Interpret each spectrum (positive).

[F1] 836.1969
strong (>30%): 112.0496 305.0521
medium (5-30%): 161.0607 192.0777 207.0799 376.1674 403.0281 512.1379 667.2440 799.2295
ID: Tentative composition C29H40N7O18P2+. Estimated probability 0.57. Retention 2.8 min.
Annotated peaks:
112.0496 C4H6N3O+
Chance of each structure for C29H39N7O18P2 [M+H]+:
Cc1cn(C2CC(OP(=O)(O)OCC3OC(n4cc(C)c(=O)[nH]c4=O)CC3OP(=O)(O)OCC3OC(n4ccc(N)nc4=O)CC3O)C(CO)O2)c(=O)[nH]c1=O (0.38)
Cc1cn(C2CC(O)C(COP(=O)(O)OC3CC(n4ccc(N)nc4=O)OC3COP(=O)(O)OC3CC(n4cc(C)c(=O)[nH]c4=O)OC3CO)O2)c(=O)[nH]c1=O (0.04)
something else (0.58)

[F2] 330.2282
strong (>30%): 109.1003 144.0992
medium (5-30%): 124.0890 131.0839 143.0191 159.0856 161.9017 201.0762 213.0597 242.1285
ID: Tentative composition C17H32NO5+. Much of the strong signal is not assigned to this ion. Retention 3.8 min.

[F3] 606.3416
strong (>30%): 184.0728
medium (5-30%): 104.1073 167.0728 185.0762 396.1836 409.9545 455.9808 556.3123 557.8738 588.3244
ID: Tentative composition C29H53NO10P+. Estimated probability 0.58. Retention 4.5 min.
Annotated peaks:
104.1073 C5H14NO+
184.0728 C5H15NO4P+
588.3244 C29H51NO9P+ loss of H2O

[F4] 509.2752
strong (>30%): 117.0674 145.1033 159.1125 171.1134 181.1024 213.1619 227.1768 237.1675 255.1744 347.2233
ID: Tentative composition C27H41O9+. A better scan would help confirm this. Much of the strong signal is not assigned to this ion. Retention 5.0 min.

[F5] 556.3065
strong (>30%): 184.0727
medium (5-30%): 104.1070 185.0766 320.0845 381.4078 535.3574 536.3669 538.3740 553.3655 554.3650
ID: Tentative composition C26H48NNaO8P+. This ion alone may not settle the call. Estimated probability 0.69. Retention 5.2 min.
Annotated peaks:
104.1070 C5H14NO+
320.0845 C10H20NNaO7P+

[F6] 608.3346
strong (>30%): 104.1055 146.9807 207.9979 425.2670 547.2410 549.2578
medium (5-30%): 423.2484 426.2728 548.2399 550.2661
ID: Tentative composition C30H52NNaO8P+. Estimated probability 0.57. Retention 5.4 min.
Annotated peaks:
104.1055 C5H14NO+
146.9807 C2H5NaO4P+
207.9979 C3H8NNaO6P+
549.2578 C27H43NaO8P+ loss of C3H9N

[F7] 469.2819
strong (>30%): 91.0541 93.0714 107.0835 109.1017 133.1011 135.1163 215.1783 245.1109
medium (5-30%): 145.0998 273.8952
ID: Tentative composition C25H41O8+. Much of the strong signal is not assigned to this ion. Retention 5.6 min.

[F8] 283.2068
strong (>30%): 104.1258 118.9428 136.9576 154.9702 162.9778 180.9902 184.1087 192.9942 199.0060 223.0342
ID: Tentative composition C20H27O+. This ion alone may not settle the call. Much of the strong signal is not assigned to this ion. Retention 6.3 min.

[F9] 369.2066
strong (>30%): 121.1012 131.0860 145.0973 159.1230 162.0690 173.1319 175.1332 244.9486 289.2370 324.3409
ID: Tentative composition C23H29O4+. Much of the strong signal is not assigned to this ion. Retention 6.7 min.

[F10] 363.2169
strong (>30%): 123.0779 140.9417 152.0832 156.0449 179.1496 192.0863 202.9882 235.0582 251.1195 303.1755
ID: Tentative composition C19H32NaO5+. This ion alone may not settle the call. Much of the strong signal is not assigned to this ion. Retention 6.9 min.

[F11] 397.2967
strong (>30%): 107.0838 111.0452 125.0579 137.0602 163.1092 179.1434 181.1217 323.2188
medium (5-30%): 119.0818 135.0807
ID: Tentative composition C23H41O5+. Estimated probability 0.54. Retention 7.6 min.
Annotated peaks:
107.0838 C8H11+
111.0452 C6H7O2+
125.0579 C7H9O2+
135.0807 C9H11O+
137.0602 C8H9O2+
179.1434 C12H19O+
181.1217 C11H17O2+
323.2188 C19H31O4+ loss of C4H10O

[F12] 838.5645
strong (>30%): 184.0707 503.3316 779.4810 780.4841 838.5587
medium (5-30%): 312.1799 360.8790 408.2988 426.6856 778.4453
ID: Tentatively the lipid PC 36:3;O2 (C44H82NO10P, [M+Na]+). This ion alone may not settle the call. Estimated probability 0.62. Retention 7.7 min.
Annotated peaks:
779.4810 C41H73NaO10P+ loss of C3H9N
780.4841 C40H72NNaO10P+ loss of C4H10
838.5587 C44H82NNaO10P+ (precursor)

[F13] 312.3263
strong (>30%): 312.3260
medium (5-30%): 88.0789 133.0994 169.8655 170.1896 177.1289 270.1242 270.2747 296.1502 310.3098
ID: Tentative composition C20H42NO+. This spectrum alone may not be enough to confirm it. Retention 8.8 min.

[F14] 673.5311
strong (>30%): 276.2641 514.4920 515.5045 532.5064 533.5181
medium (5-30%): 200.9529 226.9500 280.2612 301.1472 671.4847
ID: Likely the lipid PE-Cer 35:2;O2 (C37H73N2O6P, [M+H]+). Estimated probability 0.74. Retention 9.3 min.
Annotated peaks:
280.2612 C18H34NO+
514.4920 C35H64NO+
532.5064 C35H66NO2+

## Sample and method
Organism or sample type: Acropora yongei
Mass spectrometer: maXis
Material: coral tissue extract
Method: C18 UPLC, positive ESI, maXis Q-TOF
Extract: 70% methanol
Study: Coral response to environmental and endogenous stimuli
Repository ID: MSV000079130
